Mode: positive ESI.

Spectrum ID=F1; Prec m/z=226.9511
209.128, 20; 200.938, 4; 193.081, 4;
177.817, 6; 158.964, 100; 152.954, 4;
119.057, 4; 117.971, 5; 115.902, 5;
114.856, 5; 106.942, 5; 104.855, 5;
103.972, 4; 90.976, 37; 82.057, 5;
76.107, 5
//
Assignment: Likely inorganic or metal-containing ion. Confidence 0.65. Elutes at 42.6 min.

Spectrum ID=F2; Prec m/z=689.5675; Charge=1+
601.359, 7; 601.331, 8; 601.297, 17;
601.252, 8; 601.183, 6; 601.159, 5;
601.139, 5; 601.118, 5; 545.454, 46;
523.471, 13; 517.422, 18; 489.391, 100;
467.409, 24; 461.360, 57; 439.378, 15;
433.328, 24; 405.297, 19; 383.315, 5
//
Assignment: C41H78NaO6+; most likely C41H78O6 as [M+Na]+. No structure assigned. Class: Glycerolipids. Confidence 0.90. Elutes at 43.4 min.
Annotated peaks: 545.454 = C33H62NaO4+ | 523.471 = C33H63O4+ | 517.422 = C31H58NaO4+ | 489.391 = C29H54NaO4+ | 467.409 = C29H55O4+ | 461.360 = C27H50NaO4+ | 439.378 = C27H51O4+ | 433.328 = C25H46NaO4+ | 405.297 = C23H42NaO4+ | 383.315 = C23H43O4+

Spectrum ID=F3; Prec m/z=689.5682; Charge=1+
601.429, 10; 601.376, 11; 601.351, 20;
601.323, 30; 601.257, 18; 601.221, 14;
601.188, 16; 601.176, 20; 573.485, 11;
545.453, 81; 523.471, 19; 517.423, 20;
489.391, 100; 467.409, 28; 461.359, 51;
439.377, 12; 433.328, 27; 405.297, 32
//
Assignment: C41H78NaO6+; most likely C41H78O6 as [M+Na]+. No structure assigned. Class: Glycerolipids. Confidence 0.87. Elutes at 43.4 min.
Annotated peaks: 573.485 = C35H66NaO4+ | 545.453 = C33H62NaO4+ | 517.423 = C31H58NaO4+ | 489.391 = C29H54NaO4+ | 467.409 = C29H55O4+ | 461.359 = C27H50NaO4+ | 439.377 = C27H51O4+ | 433.328 = C25H46NaO4+ | 405.297 = C23H42NaO4+

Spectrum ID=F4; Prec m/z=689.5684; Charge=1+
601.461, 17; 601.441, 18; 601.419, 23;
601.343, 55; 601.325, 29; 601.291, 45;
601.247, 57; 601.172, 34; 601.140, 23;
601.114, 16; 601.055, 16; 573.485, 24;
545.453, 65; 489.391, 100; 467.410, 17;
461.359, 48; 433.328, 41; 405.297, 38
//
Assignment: Ion formula C41H78NaO6+; adduct and structure open. This scan alone may not settle the call. Some main peaks are unassigned, so the spectrum may be mixed. Elutes at 43.5 min.

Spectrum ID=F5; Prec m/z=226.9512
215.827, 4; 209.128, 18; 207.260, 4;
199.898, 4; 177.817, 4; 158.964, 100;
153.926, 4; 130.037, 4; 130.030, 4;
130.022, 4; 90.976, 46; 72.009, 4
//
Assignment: Likely inorganic or metal-containing ion. Confidence 0.65. Elutes at 43.7 min.

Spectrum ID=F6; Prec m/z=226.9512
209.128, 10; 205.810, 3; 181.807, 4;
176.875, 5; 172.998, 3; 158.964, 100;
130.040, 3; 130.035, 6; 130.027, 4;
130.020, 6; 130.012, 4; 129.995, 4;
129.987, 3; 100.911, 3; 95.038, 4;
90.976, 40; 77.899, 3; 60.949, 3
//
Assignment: Likely inorganic or metal-containing ion. Confidence 0.65. Elutes at 43.8 min.

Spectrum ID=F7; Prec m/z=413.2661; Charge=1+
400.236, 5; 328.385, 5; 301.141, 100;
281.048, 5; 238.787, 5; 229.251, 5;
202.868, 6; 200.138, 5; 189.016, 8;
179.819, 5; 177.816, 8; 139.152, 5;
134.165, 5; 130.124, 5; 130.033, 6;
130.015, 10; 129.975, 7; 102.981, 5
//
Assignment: [M+Na]+ of C24H38O4; a weak lead is Diisooctyl phthalate, CC(C)CCCCCOC(=O)c1ccccc1C(=O)OCCCCCC(C)C or something close to it. Confidence 0.63. Elutes at 44.2 min.
Annotated peaks: 301.141 = C16H22NaO4+ | 189.016 = C8H6NaO4+
Ranked candidates for C24H38O4 [M+Na]+: 30% Dioctyl Phthalate, CCCCCCCCOC(=O)c1ccccc1C(=O)OCCCCCCCC | 10% Diisooctyl phthalate, CC(C)CCCCCOC(=O)c1ccccc1C(=O)OCCCCCC(C)C | 60% not listed

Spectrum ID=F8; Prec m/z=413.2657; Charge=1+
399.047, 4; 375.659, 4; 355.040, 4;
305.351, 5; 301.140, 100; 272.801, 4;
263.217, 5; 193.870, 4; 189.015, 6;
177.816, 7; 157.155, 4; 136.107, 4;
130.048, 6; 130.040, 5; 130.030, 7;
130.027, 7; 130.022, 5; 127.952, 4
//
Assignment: [M+Na]+ of C24H38O4; a weak lead is Dioctyl Phthalate, CCCCCCCCOC(=O)c1ccccc1C(=O)OCCCCCCCC or something close to it. Confidence 0.57. Elutes at 44.7 min.
Annotated peaks: 301.140 = C16H22NaO4+ | 189.015 = C8H6NaO4+
Ranked candidates for C24H38O4 [M+Na]+: 57% Dioctyl Phthalate, CCCCCCCCOC(=O)c1ccccc1C(=O)OCCCCCCCC | 43% not listed

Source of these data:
Organism or sample type: Streptomyces tendae
MS platform: LTQ Orbitrap XL
Preparation in this study: Culture in AM3 medium with 3% sea salt for one week; cell-free supernatant extracted three times with ethyl acetate, dried; LC-HRMS/MS on LTQ Orbitrap XL.
Study design: A Streptomyces tendae isolate with quorum sensing inhibitory activity was characterised by genome mining and LC-HRMS/MS of its crude ethyl acetate extract. The data are used for molecular networking and dereplication of metabolites such as cyclic dipeptides. There is no comparison design.
Run details: extract: ethyl acetate; strain: VITAKN; medium: AM3 medium with 3% sea salt; genome: PRJNA600621; method: LTQ Orbitrap XL; material: culture supernatant extract
Data set: Streptomyces tendae VITAKN with quorum sensing inhibitory activity
Keywords: Streptomyces tendae VITAKN
Accession: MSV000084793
